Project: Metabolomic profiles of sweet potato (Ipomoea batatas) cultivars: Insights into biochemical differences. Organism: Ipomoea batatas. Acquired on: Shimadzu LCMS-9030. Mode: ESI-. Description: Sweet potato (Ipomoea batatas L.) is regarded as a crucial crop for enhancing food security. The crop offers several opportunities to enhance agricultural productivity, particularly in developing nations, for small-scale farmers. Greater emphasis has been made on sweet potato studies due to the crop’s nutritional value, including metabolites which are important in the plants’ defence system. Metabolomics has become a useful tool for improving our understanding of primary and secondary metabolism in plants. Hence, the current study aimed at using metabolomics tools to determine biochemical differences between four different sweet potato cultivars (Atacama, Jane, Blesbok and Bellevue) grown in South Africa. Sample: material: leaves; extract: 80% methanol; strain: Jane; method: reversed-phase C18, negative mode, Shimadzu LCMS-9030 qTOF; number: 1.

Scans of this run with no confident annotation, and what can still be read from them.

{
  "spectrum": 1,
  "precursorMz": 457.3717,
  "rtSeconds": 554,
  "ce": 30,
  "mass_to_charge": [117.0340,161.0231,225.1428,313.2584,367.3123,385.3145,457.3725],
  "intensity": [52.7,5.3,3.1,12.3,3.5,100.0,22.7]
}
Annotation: Tentative formulas, best first: C27H53O3S- (78% of fragment height). The spectrum may be mixed.

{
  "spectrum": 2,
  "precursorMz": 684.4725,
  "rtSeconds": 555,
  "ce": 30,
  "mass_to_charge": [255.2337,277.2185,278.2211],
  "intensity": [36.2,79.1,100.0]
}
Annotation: The ion is C38H68O8P-. What was isolated is the M+1 isotope of that ion. Estimated probability 0.97.

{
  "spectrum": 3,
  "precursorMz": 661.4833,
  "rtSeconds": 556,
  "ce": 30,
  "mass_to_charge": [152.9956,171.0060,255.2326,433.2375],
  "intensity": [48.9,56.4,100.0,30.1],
  "ann": ["C3H6O5P-","C3H8O6P-","C16H31O2-","C21H38O7P-"]
}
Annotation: C36H70O8P-; most likely C36H71O8P as [M-H]-. No structure assigned. Estimated probability 0.86. The spectrum may be mixed.

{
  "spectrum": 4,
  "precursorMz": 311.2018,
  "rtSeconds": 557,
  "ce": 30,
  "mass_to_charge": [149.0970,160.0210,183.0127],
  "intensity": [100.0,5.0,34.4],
  "ann": ["C10H13O-","",""]
}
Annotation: C21H27O2-; most likely C21H28O2 as [M-H]-. No structure assigned. Likely class: Benzene and substituted derivatives. Estimated probability 0.84.

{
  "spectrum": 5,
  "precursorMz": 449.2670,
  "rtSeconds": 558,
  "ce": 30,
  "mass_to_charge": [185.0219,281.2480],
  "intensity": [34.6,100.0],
  "ann": ["C4H10O6P-","C18H33O2-"]
}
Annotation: C22H42O7P-; most likely C22H43O7P as [M-H]-. No structure assigned. Estimated probability 0.98.
Possible structures for C22H43O7P [M-H]- (probability): 0.47 CCCCCCCCC=CCCCCCCCC(=O)OCC(O)COP(=O)(O)OC | 0.17 CCCCCCCCC=CCCCCCCCC(=O)OC(CO)COP(=O)(O)OC | 0.04 (2-methoxy-3-phosphonooxypropyl) (Z)-octadec-9-enoate, CCCCCCCCC=CCCCCCCCC(=O)OCC(COP(=O)(O)O)OC | 0.32 not listed

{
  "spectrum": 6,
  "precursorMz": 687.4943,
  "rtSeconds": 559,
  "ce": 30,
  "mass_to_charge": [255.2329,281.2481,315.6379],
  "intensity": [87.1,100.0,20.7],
  "ann": ["C16H31O2-","C18H33O2-",""]
}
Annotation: C38H72O8P-; most likely C38H73O8P as [M-H]-. No structure assigned. Likely class: Glycerophospholipids. Estimated probability 1.00.
Possible structures for C38H73O8P [M-H]- (probability): 0.30 CCCCCCC=CCCCCCCCCCC(=O)OC(COC(=O)CCCCCCCCCCCCCCC)COP(=O)(O)OC | 0.05 CCCCCCCCC=CCCCCCCCC(=O)OCC(COP(=O)(O)OC)OC(=O)CCCCCCCCCCCCCCC (in silico) | 0.65 not listed

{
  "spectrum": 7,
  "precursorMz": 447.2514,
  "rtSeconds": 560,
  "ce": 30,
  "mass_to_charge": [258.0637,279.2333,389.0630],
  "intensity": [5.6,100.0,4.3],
  "ann": ["","C18H31O2-",""]
}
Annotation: [M-H]- of C22H41O7P; a weak lead is CCCCCC=CCC=CCCCCCCCC(=O)OCC(O)COP(=O)(O)OC or something close to it. Likely class: Glycerophospholipids. This scan alone may not settle the call. Estimated probability 0.51.
Possible structures for C22H41O7P [M-H]- (probability): 0.51 CCCCCC=CCC=CCCCCCCCC(=O)OCC(O)COP(=O)(O)OC | 0.05 CCCCCC=CCC=CCCCCCCCC(=O)OC(CO)COP(=O)(O)OC (in silico) | 0.44 not listed

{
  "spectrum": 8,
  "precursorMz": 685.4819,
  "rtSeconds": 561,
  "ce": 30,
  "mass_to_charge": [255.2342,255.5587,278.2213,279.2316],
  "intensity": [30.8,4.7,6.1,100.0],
  "ann": ["C16H31O2-","","","C18H31O2-"]
}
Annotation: A weak lead: PA 35:2, C38H71O8P, [M-H]-. Estimated probability 0.60.

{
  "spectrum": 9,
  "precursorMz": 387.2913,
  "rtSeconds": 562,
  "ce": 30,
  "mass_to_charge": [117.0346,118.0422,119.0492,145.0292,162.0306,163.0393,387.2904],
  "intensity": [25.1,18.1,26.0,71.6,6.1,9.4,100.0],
  "ann": ["C8H5O-","C8H6O-•","C8H7O-","C9H5O2-","","C9H7O3-","precursor"]
}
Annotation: [M-H]- of C25H40O3; probably Hexadecyl 3-(4-hydroxyphenyl)prop-2-enoate, CCCCCCCCCCCCCCCCOC(=O)C=Cc1ccc(O)cc1 or a near isomer. Estimated probability 0.73.
Possible structures for C25H40O3 [M-H]- (probability): 0.73 Hexadecyl 3-(4-hydroxyphenyl)prop-2-enoate, CCCCCCCCCCCCCCCCOC(=O)C=Cc1ccc(O)cc1 | 0.03 octyl 3-(4-octoxyphenyl)prop-2-enoate, CCCCCCCCOC(=O)C=Cc1ccc(OCCCCCCCC)cc1 | 0.24 not listed

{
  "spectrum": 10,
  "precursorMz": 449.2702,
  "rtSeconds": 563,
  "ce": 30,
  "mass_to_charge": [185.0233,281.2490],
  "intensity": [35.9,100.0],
  "ann": ["","C18H33O2-"]
}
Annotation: C22H42O7P-; most likely C22H43O7P as [M-H]-. No structure assigned. Estimated probability 0.98.
Possible structures for C22H43O7P [M-H]- (probability): 0.47 CCCCCCCCC=CCCCCCCCC(=O)OCC(O)COP(=O)(O)OC | 0.17 CCCCCCCCC=CCCCCCCCC(=O)OC(CO)COP(=O)(O)OC | 0.04 (2-methoxy-3-phosphonooxypropyl) (Z)-octadec-9-enoate, CCCCCCCCC=CCCCCCCCC(=O)OCC(COP(=O)(O)O)OC | 0.32 not listed

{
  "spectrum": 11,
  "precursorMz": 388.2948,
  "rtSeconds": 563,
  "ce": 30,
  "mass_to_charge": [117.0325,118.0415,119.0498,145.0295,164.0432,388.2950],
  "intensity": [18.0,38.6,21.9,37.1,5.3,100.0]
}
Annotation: [M-H]- of C25H40O3; a weak lead is Hexadecyl 3-(4-hydroxyphenyl)prop-2-enoate, CCCCCCCCCCCCCCCCOC(=O)C=Cc1ccc(O)cc1 or something close to it. What was isolated is the M+1 isotope of that ion. Estimated probability 0.69.

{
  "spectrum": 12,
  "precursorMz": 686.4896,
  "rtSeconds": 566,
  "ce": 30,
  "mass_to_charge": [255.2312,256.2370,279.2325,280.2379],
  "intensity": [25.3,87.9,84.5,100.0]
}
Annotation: The ion is C38H70O8P-. What was isolated is the M+1 isotope of that ion.

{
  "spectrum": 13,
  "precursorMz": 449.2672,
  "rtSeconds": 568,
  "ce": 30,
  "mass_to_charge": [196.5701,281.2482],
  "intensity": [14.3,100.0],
  "ann": ["","C18H33O2-"]
}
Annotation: C22H42O7P-; most likely C22H43O7P as [M-H]-. No structure assigned. This scan alone may not settle the call. Estimated probability 0.93.
Possible structures for C22H43O7P [M-H]- (probability): 0.43 CCCCCCCCC=CCCCCCCCC(=O)OCC(O)COP(=O)(O)OC | 0.15 CCCCCCCCC=CCCCCCCCC(=O)OC(CO)COP(=O)(O)OC | 0.04 (2-methoxy-3-phosphonooxypropyl) (Z)-octadec-9-enoate, CCCCCCCCC=CCCCCCCCC(=O)OCC(COP(=O)(O)O)OC | 0.38 not listed

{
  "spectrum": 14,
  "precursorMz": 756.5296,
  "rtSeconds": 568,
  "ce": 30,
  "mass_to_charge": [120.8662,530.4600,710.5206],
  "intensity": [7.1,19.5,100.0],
  "ann": ["","C34H60NO3-","C40H72NO9- loss of CH2O2"]
}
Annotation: Tentative composition C41H74NO11-. Estimated probability 0.88.

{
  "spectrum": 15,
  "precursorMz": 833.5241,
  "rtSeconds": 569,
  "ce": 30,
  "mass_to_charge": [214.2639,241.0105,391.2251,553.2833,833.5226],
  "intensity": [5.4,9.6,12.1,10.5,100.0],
  "ann": ["","C6H10O8P-","","","precursor"]
}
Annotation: C43H78O13P-; most likely C43H79O13P as [M-H]-. No structure assigned. Estimated probability 0.81.

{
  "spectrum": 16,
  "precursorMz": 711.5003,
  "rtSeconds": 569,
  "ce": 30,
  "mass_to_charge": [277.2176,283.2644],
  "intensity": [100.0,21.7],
  "ann": ["C18H29O2-","C18H35O2-"]
}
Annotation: C40H72O8P-; most likely C40H73O8P as [M-H]-. No structure assigned. Estimated probability 0.87.
Possible structures for C40H73O8P [M-H]- (probability): 0.50 CCC=CCC=CCC=CCCCCCCCC(=O)OC(COC(=O)CCCCCCCCCCCCCCCCC)COP(=O)(O)OC | 0.50 not listed

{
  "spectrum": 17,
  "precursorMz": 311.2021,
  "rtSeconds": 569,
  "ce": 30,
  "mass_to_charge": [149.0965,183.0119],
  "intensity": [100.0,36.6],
  "ann": ["C10H13O-",""]
}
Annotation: C21H27O2-; most likely C21H28O2 as [M-H]-. No structure assigned. Likely class: Benzene and substituted derivatives. Estimated probability 0.78.
Possible structures for C21H28O2 [M-H]- (probability): 0.10 2-[(3,5-diethyl-2-hydroxyphenyl)methyl]-4,6-diethylphenol, CCc1cc(CC)c(O)c(Cc2cc(CC)cc(CC)c2O)c1 | 0.07 Cc1cc(Cc2cc(C)c(C(C)C)cc2O)c(O)cc1C(C)C | 0.06 2-tert-butyl-6-[(3-tert-butyl-2-hydroxyphenyl)methyl]phenol, CC(C)(C)c1cccc(Cc2cccc(C(C)(C)C)c2O)c1O | 0.06 4-tert-butyl-2-[(5-tert-butyl-2-hydroxyphenyl)methyl]phenol, CC(C)(C)c1ccc(O)c(Cc2cc(C(C)(C)C)ccc2O)c1 | 0.71 not listed

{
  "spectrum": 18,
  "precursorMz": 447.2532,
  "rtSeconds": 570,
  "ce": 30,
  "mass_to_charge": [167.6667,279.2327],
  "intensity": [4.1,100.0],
  "ann": ["","C18H31O2-"]
}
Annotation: [M-H]- of C22H41O7P; a weak lead is CCCCCC=CCC=CCCCCCCCC(=O)OCC(O)COP(=O)(O)OC or something close to it. This scan alone may not settle the call. Estimated probability 0.51.
Possible structures for C22H41O7P [M-H]- (probability): 0.51 CCCCCC=CCC=CCCCCCCCC(=O)OCC(O)COP(=O)(O)OC | 0.05 CCCCCC=CCC=CCCCCCCCC(=O)OC(CO)COP(=O)(O)OC (in silico) | 0.44 not listed

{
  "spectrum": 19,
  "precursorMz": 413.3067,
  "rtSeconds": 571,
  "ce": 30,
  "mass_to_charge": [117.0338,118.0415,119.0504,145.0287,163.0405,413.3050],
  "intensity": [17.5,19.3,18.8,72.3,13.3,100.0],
  "ann": ["C8H5O-","C8H6O-•","C8H7O-","C9H5O2-","C9H7O3-","precursor"]
}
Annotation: [M-H]- of C27H42O3; a weak lead is [(Z)-octadec-9-enyl] (E)-3-(4-hydroxyphenyl)prop-2-enoate, CCCCCCCCC=CCCCCCCCCOC(=O)C=Cc1ccc(O)cc1 or something close to it. Likely class: Cinnamic acids and derivatives. Estimated probability 0.63.
Possible structures for C27H42O3 [M-H]- (probability): 0.63 [(Z)-octadec-9-enyl] (E)-3-(4-hydroxyphenyl)prop-2-enoate, CCCCCCCCC=CCCCCCCCCOC(=O)C=Cc1ccc(O)cc1 | 0.37 not listed

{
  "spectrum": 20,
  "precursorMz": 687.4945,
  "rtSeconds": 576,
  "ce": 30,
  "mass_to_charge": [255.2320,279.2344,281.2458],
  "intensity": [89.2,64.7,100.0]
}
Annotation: The ion is C38H72O8P-. This scan alone may not settle the call.

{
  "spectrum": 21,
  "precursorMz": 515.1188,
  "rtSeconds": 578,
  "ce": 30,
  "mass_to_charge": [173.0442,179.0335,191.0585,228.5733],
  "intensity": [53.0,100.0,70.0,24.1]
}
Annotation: The ion is C25H23O12-. This scan alone may not settle the call.

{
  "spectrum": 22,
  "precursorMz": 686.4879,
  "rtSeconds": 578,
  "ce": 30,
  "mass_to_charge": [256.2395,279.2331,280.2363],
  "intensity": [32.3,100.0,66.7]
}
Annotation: [M-H]- of C38H71O8P; probably CCCCCC=CCC=CCCCCCCCC(=O)OC(COC(=O)CCCCCCCCCCCCCCC)COP(=O)(O)OC or a near isomer. What was isolated is the M+1 isotope of that ion. Estimated probability 0.90.

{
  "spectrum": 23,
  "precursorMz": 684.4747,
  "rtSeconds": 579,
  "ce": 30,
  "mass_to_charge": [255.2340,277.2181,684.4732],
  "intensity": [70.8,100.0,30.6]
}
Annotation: Probably PA 35:3, C38H69O8P, as [M-H]-. What was isolated is the M+1 isotope of that ion. Estimated probability 0.74.

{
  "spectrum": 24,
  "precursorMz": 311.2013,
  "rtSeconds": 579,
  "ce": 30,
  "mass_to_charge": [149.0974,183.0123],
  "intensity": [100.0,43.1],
  "ann": ["C10H13O-",""]
}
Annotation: C21H27O2-; most likely C21H28O2 as [M-H]-. No structure assigned. Estimated probability 0.78.
Possible structures for C21H28O2 [M-H]- (probability): 0.10 2-[(3,5-diethyl-2-hydroxyphenyl)methyl]-4,6-diethylphenol, CCc1cc(CC)c(O)c(Cc2cc(CC)cc(CC)c2O)c1 | 0.07 Cc1cc(Cc2cc(C)c(C(C)C)cc2O)c(O)cc1C(C)C | 0.06 2-tert-butyl-6-[(3-tert-butyl-2-hydroxyphenyl)methyl]phenol, CC(C)(C)c1cccc(Cc2cccc(C(C)(C)C)c2O)c1O | 0.06 4-tert-butyl-2-[(5-tert-butyl-2-hydroxyphenyl)methyl]phenol, CC(C)(C)c1ccc(O)c(Cc2cc(C(C)(C)C)ccc2O)c1 | 0.71 not listed

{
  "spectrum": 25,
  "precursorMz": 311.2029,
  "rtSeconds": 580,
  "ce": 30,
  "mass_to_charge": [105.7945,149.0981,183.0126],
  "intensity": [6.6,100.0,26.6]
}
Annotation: The ion is C21H27O2-. This scan alone may not settle the call.

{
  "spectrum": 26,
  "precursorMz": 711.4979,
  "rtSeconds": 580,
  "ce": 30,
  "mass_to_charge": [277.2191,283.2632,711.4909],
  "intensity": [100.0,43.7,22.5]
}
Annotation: The ion is C40H72O8P-. This scan alone may not settle the call.

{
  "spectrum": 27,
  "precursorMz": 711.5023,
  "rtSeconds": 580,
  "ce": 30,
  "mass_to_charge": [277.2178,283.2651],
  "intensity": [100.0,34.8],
  "ann": ["C18H29O2-","C18H35O2-"]
}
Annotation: C40H72O8P-; most likely C40H73O8P as [M-H]-. No structure assigned. This scan alone may not settle the call. Estimated probability 0.91.
Possible structures for C40H73O8P [M-H]- (probability): 0.30 CCC=CCC=CCC=CCCCCCCCC(=O)OC(COC(=O)CCCCCCCCCCCCCCCCC)COP(=O)(O)OC | 0.70 not listed

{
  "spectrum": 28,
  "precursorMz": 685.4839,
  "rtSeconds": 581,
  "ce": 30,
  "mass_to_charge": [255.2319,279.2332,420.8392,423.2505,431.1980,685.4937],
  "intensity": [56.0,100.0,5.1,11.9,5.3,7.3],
  "ann": ["C16H31O2-","C18H31O2-","","C20H40O7P-","",""]
}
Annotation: [M-H]- of C38H71O8P; a weak lead is CCCCCCCC=CCCCCCCCC(=O)OCC(COP(=O)(O)OC)OC(=O)CCCCCCCC=CCCCCCCC or something close to it. Estimated probability 0.53.
Possible structures for C38H71O8P [M-H]- (probability): 0.13 CCCCCC=CCC=CCCCCCCCC(=O)OCC(COP(=O)(O)OC)OC(=O)CCCCCCCCCCCCCCC (in silico) | 0.11 CCCCCCC=CCCCCCCCC(=O)OCC(COP(=O)(O)OC)OC(=O)CCCCCCCC=CCCCCCCCC | 0.04 CCCCCCCC=CCCCCCCCC(=O)OCC(COP(=O)(O)OC)OC(=O)CCCCCCCC=CCCCCCCC | 0.72 not listed

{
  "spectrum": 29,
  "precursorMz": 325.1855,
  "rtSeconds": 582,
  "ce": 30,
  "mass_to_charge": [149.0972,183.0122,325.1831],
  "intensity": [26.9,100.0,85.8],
  "ann": ["C10H13O-","C8H7O3S-","precursor"]
}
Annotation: C18H29O3S-; most likely C18H30O3S as [M-H]-. No structure assigned. This scan alone may not settle the call. Estimated probability 0.93.
Possible structures for C18H30O3S [M-H]- (probability): 0.16 4-dodecan-2-ylbenzenesulfonic acid, CCCCCCCCCCC(C)c1ccc(S(=O)(=O)O)cc1 | 0.11 4-dodecan-3-ylbenzenesulfonic acid, CCCCCCCCCC(CC)c1ccc(S(=O)(=O)O)cc1 | 0.05 4-dodecan-4-ylbenzenesulfonic acid, CCCCCCCCC(CCC)c1ccc(S(=O)(=O)O)cc1 | 0.03 4-dodecan-5-ylbenzenesulfonic acid, CCCCCCCC(CCCC)c1ccc(S(=O)(=O)O)cc1 | 0.65 not listed

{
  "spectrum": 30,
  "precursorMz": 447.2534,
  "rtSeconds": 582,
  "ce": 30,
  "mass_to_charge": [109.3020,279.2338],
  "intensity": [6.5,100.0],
  "ann": ["","C18H31O2-"]
}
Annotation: [M-H]- of C22H41O7P; a weak lead is CCCCCC=CCC=CCCCCCCCC(=O)OCC(O)COP(=O)(O)OC or something close to it. This scan alone may not settle the call. Estimated probability 0.51.
Possible structures for C22H41O7P [M-H]- (probability): 0.51 CCCCCC=CCC=CCCCCCCCC(=O)OCC(O)COP(=O)(O)OC | 0.05 CCCCCC=CCC=CCCCCCCCC(=O)OC(CO)COP(=O)(O)OC (in silico) | 0.44 not listed
